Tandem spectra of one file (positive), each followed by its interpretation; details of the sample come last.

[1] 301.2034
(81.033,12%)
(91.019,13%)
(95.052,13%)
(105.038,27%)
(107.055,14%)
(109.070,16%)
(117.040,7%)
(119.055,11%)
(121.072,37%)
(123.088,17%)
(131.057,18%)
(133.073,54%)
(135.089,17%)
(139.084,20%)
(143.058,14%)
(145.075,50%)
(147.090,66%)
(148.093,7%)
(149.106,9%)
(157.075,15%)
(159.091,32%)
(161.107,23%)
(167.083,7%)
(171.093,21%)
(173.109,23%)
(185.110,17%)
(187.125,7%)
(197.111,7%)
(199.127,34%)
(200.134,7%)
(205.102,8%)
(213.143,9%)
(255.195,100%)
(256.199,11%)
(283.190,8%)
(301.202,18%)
Fragments with one fitting formula: 161.107 C10H13N2+, 159.091 C10H11N2+, 81.033 C5H5O+. Elutes at 5.1 min.

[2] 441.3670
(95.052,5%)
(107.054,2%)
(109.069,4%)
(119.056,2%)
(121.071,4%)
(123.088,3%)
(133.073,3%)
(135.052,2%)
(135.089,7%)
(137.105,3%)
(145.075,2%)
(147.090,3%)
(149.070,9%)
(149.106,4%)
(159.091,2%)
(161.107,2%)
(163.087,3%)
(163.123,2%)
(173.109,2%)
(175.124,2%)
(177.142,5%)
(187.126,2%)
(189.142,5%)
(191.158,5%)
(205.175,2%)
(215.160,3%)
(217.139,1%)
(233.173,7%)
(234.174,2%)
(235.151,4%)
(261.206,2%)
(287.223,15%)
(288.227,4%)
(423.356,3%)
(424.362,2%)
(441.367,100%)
Mass differences fit H2O to 423.356. Fragments with one fitting formula: 163.123 C10H15N2+, 161.107 C10H13N2+, 159.091 C10H11N2+. Elutes at 6.6 min.

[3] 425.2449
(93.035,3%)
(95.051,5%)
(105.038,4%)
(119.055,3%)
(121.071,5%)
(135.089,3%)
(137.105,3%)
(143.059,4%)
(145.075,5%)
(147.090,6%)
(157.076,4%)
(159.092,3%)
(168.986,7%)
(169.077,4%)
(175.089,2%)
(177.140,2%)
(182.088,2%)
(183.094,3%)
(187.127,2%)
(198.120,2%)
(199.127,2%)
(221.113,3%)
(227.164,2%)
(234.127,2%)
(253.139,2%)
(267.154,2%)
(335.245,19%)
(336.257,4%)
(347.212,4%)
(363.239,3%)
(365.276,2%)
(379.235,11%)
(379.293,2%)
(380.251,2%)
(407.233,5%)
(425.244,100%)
Mass differences fit H2O to 407.233. Fragments with one fitting formula: 159.092 C10H11N2+, 157.076 C10H9N2+. Elutes at 5.5 min.

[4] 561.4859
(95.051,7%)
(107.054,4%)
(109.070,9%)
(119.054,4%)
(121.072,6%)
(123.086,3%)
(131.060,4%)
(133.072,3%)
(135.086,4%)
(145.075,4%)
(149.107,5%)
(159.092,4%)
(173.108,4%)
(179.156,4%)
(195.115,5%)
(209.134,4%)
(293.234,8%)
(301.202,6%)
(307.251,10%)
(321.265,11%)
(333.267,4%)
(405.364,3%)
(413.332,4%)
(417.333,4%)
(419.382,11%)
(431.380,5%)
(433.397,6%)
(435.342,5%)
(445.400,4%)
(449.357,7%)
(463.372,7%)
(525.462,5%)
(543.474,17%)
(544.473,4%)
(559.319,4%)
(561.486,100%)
Mass differences fit H2O to 543.474. Fragments with one fitting formula: 159.092 C10H11N2+, 149.107 C9H13N2+, 131.060 C8H7N2+. Elutes at 5.3 min.

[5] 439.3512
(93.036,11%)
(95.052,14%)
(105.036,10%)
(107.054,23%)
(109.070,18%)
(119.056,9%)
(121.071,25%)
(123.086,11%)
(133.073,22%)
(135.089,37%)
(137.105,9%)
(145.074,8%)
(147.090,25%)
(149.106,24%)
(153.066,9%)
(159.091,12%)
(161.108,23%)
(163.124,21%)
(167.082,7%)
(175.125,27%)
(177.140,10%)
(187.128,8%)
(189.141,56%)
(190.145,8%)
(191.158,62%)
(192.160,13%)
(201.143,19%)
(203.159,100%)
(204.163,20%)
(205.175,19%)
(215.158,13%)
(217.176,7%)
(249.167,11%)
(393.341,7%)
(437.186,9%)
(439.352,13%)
Fragments with one fitting formula: 161.108 C10H13N2+, 153.066 C7H9N2O2+. Elutes at 5.9 min.

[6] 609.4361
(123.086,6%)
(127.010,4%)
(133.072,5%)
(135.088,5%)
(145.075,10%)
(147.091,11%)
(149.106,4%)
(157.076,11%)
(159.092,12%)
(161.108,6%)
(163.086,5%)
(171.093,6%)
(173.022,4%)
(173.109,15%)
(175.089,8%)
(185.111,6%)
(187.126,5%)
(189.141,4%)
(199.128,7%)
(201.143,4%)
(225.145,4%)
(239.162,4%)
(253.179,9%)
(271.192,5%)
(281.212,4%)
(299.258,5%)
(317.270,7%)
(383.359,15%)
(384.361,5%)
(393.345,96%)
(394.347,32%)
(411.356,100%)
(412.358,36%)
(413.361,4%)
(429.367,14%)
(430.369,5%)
Fragments with one fitting formula: 159.092 C10H11N2+, 157.076 C10H9N2+. Elutes at 6.2 min.

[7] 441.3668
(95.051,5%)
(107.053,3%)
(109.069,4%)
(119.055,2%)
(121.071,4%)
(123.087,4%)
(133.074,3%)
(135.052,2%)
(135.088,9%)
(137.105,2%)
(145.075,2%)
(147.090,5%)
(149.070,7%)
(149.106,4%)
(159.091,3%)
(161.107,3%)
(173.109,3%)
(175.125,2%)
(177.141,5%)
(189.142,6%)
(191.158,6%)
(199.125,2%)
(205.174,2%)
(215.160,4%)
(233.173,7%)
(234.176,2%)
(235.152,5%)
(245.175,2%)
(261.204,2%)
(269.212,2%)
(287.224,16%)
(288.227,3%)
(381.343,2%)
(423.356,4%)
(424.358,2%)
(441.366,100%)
Mass differences fit H2O to 423.356. Fragments with one fitting formula: 161.107 C10H13N2+, 159.091 C10H11N2+. Elutes at 6.6 min.

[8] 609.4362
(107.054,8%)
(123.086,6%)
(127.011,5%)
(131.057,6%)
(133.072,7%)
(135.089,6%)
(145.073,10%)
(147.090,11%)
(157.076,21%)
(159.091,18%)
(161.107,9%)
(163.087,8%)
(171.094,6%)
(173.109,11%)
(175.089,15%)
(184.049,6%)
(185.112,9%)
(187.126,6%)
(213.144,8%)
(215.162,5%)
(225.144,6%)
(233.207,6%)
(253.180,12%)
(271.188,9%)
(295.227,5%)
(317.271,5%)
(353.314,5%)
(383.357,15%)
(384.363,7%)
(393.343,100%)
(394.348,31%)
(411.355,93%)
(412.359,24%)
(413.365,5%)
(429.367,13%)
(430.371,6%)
Fragments with one fitting formula: 161.107 C10H13N2+, 159.091 C10H11N2+, 157.076 C10H9N2+. Elutes at 6.2 min.

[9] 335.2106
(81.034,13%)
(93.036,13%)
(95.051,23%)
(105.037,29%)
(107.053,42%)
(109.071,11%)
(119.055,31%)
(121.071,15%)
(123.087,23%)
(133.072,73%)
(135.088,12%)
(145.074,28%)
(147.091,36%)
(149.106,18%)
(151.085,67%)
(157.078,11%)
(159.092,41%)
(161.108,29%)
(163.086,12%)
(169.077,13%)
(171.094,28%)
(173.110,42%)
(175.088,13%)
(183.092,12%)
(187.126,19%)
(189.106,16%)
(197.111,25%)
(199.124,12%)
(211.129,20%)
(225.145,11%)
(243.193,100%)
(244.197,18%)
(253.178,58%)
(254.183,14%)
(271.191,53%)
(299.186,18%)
Fragments with one fitting formula: 159.092 C10H11N2+, 81.034 C5H5O+. Elutes at 5.2 min.

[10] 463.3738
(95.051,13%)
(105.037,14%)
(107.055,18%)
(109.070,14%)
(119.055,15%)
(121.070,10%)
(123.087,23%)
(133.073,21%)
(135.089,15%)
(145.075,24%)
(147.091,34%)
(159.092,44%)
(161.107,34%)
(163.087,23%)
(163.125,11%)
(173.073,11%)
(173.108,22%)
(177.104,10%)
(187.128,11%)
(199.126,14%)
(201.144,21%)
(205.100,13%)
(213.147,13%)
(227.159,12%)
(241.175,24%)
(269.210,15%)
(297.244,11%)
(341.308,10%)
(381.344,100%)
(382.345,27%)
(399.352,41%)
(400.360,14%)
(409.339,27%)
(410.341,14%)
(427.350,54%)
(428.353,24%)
Fragments with one fitting formula: 161.107 C10H13N2+. Elutes at 6.6 min.

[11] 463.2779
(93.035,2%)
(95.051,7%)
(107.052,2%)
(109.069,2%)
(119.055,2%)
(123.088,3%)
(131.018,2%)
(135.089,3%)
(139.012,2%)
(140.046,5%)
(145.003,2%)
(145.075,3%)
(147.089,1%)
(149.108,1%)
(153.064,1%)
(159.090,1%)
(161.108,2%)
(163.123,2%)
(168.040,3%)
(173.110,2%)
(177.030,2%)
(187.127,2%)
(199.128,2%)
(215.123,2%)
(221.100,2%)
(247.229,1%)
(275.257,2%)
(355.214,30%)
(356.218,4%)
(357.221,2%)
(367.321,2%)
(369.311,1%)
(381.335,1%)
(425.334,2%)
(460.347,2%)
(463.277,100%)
Fragments with one fitting formula: 163.123 C10H15N2+, 140.046 C5H6N3O2+. Elutes at 6.3 min.

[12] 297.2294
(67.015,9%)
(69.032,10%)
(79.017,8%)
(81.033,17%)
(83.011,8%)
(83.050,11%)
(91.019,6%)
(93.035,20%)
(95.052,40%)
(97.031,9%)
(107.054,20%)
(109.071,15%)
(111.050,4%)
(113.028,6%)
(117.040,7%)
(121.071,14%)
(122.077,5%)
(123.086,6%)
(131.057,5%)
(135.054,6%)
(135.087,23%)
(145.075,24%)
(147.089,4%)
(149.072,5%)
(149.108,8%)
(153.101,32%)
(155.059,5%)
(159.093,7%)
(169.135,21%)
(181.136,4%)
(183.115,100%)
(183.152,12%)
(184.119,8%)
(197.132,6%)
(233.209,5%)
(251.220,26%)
Fragments with one fitting formula: 149.108 C9H13N2+, 83.050 C5H7O+, 81.033 C5H5O+, 79.017 C5H3O+. Elutes at 5.4 min.

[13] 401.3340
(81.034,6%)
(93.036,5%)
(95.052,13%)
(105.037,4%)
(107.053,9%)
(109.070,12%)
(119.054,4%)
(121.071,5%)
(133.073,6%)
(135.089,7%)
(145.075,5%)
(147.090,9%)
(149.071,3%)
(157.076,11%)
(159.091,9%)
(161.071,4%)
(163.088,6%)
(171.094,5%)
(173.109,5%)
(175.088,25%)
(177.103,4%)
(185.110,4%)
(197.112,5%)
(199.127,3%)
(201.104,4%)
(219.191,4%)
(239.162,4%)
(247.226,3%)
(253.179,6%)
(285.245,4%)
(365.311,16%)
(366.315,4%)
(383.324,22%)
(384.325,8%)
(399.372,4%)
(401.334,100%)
Fragments with one fitting formula: 159.091 C10H11N2+, 157.076 C10H9N2+, 149.071 C8H9N2O+, 81.034 C5H5O+. Elutes at 6.6 min.

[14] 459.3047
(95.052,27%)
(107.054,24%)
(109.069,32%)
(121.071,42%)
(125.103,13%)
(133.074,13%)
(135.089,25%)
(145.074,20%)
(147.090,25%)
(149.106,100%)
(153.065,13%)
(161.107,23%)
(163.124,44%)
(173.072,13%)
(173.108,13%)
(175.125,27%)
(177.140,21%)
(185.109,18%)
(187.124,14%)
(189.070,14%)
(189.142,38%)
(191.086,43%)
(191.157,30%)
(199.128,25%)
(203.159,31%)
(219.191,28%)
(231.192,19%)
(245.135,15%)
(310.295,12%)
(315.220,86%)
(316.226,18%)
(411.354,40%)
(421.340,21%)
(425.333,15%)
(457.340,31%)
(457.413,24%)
Fragments with one fitting formula: 173.108 C11H13N2+, 161.107 C10H13N2+, 153.065 C7H9N2O2+. Elutes at 6.0 min.

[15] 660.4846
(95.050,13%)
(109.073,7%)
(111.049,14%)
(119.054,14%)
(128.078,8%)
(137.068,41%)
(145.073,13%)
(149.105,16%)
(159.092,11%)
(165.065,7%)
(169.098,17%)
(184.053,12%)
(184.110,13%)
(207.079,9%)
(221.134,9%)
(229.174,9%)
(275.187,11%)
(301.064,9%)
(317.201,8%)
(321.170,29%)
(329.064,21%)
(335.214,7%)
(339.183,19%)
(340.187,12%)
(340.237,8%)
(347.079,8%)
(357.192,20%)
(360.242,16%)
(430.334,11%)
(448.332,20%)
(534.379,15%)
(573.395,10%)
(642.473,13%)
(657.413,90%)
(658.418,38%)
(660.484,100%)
Mass differences fit H2O to 642.473. Fragments with one fitting formula: 159.092 C10H11N2+. Elutes at 6.1 min.

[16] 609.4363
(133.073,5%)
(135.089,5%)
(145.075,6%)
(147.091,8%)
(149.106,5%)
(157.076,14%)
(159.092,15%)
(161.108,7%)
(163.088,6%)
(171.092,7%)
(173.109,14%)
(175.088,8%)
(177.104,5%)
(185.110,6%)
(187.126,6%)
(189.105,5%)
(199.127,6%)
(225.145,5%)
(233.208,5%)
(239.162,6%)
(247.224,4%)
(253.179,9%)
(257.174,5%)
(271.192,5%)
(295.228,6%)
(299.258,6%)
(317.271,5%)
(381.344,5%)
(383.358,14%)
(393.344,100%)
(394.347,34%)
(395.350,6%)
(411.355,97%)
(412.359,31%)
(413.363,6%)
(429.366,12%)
Best ion formula, uncertain: C35H61O8+. This ion alone may not settle the call. Some main peaks are unassigned, so the spectrum may be mixed. Elutes at 6.1 min.

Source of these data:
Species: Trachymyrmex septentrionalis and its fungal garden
Mass spectrometer: impact HD
Study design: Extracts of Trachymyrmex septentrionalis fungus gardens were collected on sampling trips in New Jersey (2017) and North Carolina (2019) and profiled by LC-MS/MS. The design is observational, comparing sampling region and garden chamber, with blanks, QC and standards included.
Material: fungus garden
Extract: dichloromethane:methanol 2:1
Latitude and longitude as deposited: 34.69 N, 78.62 W
Data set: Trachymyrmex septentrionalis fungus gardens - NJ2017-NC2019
